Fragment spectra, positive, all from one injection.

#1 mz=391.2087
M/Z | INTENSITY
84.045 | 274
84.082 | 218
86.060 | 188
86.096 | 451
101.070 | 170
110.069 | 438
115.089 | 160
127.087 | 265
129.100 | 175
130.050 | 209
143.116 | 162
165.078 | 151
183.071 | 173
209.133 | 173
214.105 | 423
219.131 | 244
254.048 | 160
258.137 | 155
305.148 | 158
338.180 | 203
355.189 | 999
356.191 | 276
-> Best ion formula, uncertain: C17H31N2O8+. This scan alone may not settle the call. RT 100 s.

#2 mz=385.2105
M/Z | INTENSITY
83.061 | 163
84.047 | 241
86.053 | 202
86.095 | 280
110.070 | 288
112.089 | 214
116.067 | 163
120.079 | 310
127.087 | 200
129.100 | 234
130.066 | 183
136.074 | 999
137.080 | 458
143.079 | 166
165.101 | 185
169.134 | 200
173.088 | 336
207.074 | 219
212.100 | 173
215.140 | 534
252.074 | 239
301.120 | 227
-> By mass alone: 169.134 C9H17N2O+, 127.087 C6H11N2O+, 83.061 C4H7N2+. RT 99 s.

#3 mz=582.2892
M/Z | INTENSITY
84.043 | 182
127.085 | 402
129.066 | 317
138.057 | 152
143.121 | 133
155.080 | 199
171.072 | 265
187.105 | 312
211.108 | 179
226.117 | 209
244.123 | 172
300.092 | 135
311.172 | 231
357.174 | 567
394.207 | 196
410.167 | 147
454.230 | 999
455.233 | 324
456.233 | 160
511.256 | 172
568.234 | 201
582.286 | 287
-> Best ion formula, uncertain: C25H40N7O9+. This scan alone may not settle the call. Estimated probability 0.61. RT 99 s.
Peak formulas, by exact mass: 129.066 = C5H9N2O2+; 155.080 = C5H9N5O+•; 211.108 = C10H15N2O3+; 357.174 = C10H25N6O8+; 410.167 = C17H24N5O7+; 454.230 = C20H32N5O7+; 511.256 = C25H33N7O5+•; 582.286 = precursor

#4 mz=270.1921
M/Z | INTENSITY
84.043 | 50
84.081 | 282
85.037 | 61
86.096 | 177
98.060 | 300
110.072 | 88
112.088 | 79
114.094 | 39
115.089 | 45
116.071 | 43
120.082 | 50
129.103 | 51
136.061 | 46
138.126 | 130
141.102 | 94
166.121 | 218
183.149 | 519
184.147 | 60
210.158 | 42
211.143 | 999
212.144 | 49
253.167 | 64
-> Tentatively cyclo(L-Leu-Arg), CC(C)CC1NC(=O)C(CCCNC(=N)N)NC1=O or a related isomer (C12H23N5O2, [M+H]+). Class: Carboxylic acids and derivatives. Estimated probability 0.51. RT 100 s.
Peak formulas, by exact mass: 84.081 = C5H10N+; 86.096 = C5H12N+; 98.060 = C5H8NO+; 110.072 = C5H8N3+; 116.071 = C5H10NO2+; 129.103 = C6H13N2O+; 136.061 = C5H6N5+; 141.102 = C7H13N2O+; 166.121 = C8H14N4+•; 183.149 = C10H19N2O+; 211.143 = C11H19N2O2+
Ranked candidates for C12H23N5O2 [M+H]+: cyclo(L-Leu-Arg), CC(C)CC1NC(=O)C(CCCNC(=N)N)NC1=O 44%; CCC(C)C1NC(=O)C(CCCNC(=N)N)NC1=O (in silico) 7%; none of these 49%

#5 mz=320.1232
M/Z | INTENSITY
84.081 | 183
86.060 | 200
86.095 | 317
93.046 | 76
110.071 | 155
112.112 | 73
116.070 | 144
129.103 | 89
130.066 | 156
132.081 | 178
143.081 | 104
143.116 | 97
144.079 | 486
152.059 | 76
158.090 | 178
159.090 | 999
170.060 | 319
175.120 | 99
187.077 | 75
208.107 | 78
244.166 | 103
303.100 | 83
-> The ion is C15H18N3O5+. RT 97 s.

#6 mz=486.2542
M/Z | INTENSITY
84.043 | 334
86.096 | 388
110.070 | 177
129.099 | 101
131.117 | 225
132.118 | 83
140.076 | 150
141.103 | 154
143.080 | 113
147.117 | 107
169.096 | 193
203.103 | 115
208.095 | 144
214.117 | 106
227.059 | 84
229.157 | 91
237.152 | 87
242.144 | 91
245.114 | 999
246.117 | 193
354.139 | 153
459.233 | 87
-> Best ion formula, uncertain: C21H36N5O8+. This scan alone may not settle the call. Estimated probability 0.69. RT 97 s.
Peak formulas, by exact mass: 84.043 = C4H6NO+; 86.096 = C5H12N+; 141.103 = C7H13N2O+; 147.117 = C11H15+; 169.096 = C6H11N5O+•; 203.103 = C8H15N2O4+; 245.114 = C10H17N2O5+; 354.139 = C14H20N5O6+

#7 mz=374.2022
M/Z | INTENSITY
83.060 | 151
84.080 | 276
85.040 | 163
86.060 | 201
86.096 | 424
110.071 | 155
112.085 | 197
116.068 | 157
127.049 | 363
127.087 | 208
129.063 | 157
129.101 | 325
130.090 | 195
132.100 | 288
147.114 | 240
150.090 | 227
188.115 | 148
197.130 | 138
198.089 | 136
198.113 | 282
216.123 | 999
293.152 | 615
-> Best ion formula, uncertain: C15H28N5O6+. The call may need more than this one scan. Estimated probability 0.57. RT 100 s.
Peak formulas, by exact mass: 83.060 = C4H7N2+; 84.080 = C5H10N+; 85.040 = C3H5N2O+; 86.060 = C4H8NO+; 86.096 = C5H12N+; 110.071 = C5H8N3+; 127.087 = C6H11N2O+; 147.114 = C6H15N2O2+; 150.090 = C7H10N4+•; 197.130 = C10H17N2O2+; 198.113 = C10H16NO3+; 216.123 = C10H18NO4+

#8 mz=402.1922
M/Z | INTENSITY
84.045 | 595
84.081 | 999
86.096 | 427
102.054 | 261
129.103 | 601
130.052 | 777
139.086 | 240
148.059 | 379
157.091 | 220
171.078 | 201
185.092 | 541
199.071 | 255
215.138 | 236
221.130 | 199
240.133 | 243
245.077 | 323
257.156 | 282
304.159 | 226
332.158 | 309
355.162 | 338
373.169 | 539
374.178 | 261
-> By mass alone: 129.103 C6H13N2O+, 102.054 C4H8NO2+, 86.096 C5H12N+, 84.081 C5H10N+, 84.045 C4H6NO+. Possible markers: 86.096 (leucine or isoleucine immonium), 84.081 (lysine or pipecolate immonium), 84.045 (glutamate or glutamine fragment). RT 98 s.

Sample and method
Acquired on: maXis
Study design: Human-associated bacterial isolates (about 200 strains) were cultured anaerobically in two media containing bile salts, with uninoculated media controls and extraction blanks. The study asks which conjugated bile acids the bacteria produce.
Sample metadata: strain: Bifidobacterium sp. MSTE12; method: polar C18 reverse phase, positive ESI, maXis Q-ToF; medium: reinforced clostridial medium with bile salts; run type: medium control; extract: methanol; time: 72 h anaerobic incubation
Title: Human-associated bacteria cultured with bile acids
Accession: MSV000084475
